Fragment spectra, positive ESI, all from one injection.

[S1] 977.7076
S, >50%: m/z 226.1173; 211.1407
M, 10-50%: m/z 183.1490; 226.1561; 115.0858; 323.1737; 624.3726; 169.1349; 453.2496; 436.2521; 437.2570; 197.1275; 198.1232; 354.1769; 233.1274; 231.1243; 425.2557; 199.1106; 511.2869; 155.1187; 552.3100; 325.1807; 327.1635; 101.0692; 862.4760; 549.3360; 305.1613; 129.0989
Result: Fragments with one fitting formula: 155.1187 C8H15N2O+, 115.0858 C5H11N2O+. No confident formula. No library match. Eluted at 5.2 min.

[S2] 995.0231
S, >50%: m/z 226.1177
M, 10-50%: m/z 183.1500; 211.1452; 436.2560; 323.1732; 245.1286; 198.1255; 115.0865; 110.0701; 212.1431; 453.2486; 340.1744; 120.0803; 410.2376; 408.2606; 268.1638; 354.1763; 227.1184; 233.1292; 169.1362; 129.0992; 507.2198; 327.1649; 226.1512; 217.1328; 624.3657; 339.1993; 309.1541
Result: Fragments with one fitting formula: 120.0803 C8H10N+, 115.0865 C5H11N2O+. Possible markers: 120.0803 (phenylalanine immonium). No confident formula. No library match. Eluted at 5.1 min.

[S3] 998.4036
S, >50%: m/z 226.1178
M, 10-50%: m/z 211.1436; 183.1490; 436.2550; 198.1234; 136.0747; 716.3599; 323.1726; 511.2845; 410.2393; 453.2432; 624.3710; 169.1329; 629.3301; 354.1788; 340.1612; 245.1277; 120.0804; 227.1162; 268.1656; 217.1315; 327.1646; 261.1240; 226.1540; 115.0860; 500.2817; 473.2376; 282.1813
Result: Fragments with one fitting formula: 120.0804 C8H10N+, 115.0860 C5H11N2O+. No confident formula. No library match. Eluted at 5.0 min.

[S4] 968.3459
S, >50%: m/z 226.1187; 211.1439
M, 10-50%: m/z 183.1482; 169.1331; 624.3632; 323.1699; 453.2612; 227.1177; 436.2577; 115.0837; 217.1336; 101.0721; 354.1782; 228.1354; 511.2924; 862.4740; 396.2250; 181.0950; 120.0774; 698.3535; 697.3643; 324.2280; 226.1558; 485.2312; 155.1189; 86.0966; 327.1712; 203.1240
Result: Fragments with one fitting formula: 86.0966 C5H12N+. No confident formula. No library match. Eluted at 5.1 min.

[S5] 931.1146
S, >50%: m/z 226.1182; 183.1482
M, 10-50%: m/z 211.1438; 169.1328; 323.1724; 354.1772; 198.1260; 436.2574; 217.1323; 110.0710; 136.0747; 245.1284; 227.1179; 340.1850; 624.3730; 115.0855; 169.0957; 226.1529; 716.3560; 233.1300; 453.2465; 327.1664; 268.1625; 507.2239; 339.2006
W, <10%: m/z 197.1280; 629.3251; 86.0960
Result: Fragments with one fitting formula: 110.0710 C5H8N3+, 86.0960 C5H12N+. Possible markers: 110.0710 (histidine immonium). No confident formula. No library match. Eluted at 5.0 min.

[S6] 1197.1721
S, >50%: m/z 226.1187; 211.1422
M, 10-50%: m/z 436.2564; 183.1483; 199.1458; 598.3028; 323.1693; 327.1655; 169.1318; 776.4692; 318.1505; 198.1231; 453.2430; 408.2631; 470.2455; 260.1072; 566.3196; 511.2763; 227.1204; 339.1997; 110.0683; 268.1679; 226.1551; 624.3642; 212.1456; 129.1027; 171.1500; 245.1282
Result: Fragments with one fitting formula: 171.1500 C9H19N2O+, 129.1027 C6H13N2O+. No confident formula. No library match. Eluted at 5.0 min.

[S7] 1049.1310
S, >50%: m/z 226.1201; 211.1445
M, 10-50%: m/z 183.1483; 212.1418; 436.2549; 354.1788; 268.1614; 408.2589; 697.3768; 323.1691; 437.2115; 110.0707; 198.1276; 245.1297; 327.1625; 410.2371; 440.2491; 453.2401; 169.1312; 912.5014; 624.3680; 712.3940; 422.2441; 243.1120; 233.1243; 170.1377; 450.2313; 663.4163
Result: Fragments with one fitting formula: 110.0707 C5H8N3+. Possible markers: 110.0707 (histidine immonium). No confident formula. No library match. Eluted at 5.4 min.

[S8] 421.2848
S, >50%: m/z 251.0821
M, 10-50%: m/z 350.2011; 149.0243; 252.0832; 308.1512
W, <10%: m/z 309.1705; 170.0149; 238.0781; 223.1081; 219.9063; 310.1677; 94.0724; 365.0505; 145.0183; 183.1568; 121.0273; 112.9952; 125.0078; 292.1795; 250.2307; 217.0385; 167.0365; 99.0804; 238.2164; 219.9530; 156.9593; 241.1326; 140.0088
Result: [M+H]+ of C27H36N2O2; a weak lead is 1-(2-ethylhexylamino)-4-(pentylamino)anthracene-9,10-dione, CCCCCNc1ccc(NCC(CC)CCCC)c2c1C(=O)c1ccccc1C2=O or something close to it. Class: Anthracenes. Confidence 0.50. Eluted at 9.7 min.
Possible structures for C27H36N2O2 [M+H]+ (probability): 21% 1-(2-ethylhexylamino)-4-(pentylamino)anthracene-9,10-dione, CCCCCNc1ccc(NCC(CC)CCCC)c2c1C(=O)c1ccccc1C2=O; 19% CCCCC(CC)CNc1ccc(NCCC(C)C)c2c1C(=O)c1ccccc1C2=O; 60% something else
Annotated peaks: 251.0821: C15H11N2O2+; 308.1512: C19H20N2O2+•

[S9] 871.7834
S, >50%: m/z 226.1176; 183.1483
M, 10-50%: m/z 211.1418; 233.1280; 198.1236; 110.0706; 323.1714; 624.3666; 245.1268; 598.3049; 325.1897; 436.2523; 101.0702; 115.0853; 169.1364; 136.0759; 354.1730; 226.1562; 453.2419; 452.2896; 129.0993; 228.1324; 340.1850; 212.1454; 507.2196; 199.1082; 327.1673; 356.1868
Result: Fragments with one fitting formula: 136.0759 C8H10NO+, 110.0706 C5H8N3+, 101.0702 C4H9N2O+. Possible markers: 136.0759 (tyrosine immonium), 110.0706 (histidine immonium). No confident formula. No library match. Eluted at 5.1 min.

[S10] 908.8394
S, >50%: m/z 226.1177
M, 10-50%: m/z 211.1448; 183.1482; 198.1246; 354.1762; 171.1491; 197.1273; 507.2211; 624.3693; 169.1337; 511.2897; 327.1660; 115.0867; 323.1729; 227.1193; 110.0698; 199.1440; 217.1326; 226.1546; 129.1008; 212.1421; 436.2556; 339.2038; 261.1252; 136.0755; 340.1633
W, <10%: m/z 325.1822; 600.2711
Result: Fragments with one fitting formula: 169.1337 C9H17N2O+, 115.0867 C5H11N2O+. No confident formula. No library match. Eluted at 5.0 min.

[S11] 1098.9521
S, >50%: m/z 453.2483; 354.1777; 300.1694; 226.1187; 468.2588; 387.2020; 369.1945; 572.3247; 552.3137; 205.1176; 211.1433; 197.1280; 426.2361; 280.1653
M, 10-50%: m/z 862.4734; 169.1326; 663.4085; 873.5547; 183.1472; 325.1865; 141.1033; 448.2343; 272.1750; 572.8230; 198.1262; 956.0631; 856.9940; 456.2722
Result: No confident formula. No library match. Eluted at 4.6 min.

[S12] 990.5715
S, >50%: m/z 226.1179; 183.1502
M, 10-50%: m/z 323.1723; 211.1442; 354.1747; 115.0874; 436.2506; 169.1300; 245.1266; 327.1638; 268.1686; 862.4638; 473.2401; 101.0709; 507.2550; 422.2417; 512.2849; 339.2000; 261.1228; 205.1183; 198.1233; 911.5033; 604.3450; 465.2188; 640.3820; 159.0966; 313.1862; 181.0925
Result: Fragments with one fitting formula: 115.0874 C5H11N2O+, 101.0709 C4H9N2O+. No confident formula. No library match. Eluted at 5.3 min.

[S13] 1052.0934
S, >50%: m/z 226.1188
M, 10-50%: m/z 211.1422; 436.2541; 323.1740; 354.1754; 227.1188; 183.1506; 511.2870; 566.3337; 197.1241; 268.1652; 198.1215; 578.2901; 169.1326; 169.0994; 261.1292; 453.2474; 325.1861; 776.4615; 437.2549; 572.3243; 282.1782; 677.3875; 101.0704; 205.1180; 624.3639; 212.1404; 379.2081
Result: Fragments with one fitting formula: 101.0704 C4H9N2O+. No confident formula. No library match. Eluted at 5.3 min.

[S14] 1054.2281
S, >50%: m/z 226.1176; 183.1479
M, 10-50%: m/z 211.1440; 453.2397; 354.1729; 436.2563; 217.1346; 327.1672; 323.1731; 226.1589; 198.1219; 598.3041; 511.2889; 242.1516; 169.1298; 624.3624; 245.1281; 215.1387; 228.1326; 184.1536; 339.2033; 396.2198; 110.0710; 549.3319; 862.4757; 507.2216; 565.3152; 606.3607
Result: Fragments with one fitting formula: 110.0710 C5H8N3+. No confident formula. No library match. Eluted at 5.1 min.

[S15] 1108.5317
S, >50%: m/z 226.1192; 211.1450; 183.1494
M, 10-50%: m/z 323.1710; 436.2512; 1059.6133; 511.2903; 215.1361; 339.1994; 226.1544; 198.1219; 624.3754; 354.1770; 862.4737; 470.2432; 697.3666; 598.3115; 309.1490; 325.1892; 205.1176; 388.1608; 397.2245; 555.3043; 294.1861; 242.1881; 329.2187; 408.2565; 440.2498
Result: No confident formula. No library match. Eluted at 5.1 min.

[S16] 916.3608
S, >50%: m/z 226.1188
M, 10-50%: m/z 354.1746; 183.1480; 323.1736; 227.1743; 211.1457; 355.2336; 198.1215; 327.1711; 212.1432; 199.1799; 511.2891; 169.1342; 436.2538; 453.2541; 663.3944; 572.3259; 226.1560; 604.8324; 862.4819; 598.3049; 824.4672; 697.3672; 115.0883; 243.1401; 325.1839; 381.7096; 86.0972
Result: Fragments with one fitting formula: 169.1342 C9H17N2O+, 86.0972 C5H12N+. No confident formula. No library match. Eluted at 4.8 min.

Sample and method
Sample origin: Homo sapiens
Mass spectrometer: maXis
Method: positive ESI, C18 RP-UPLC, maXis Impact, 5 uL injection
Material: breast milk
Clinical group: healthy
Extract: methanol-water (4:1)
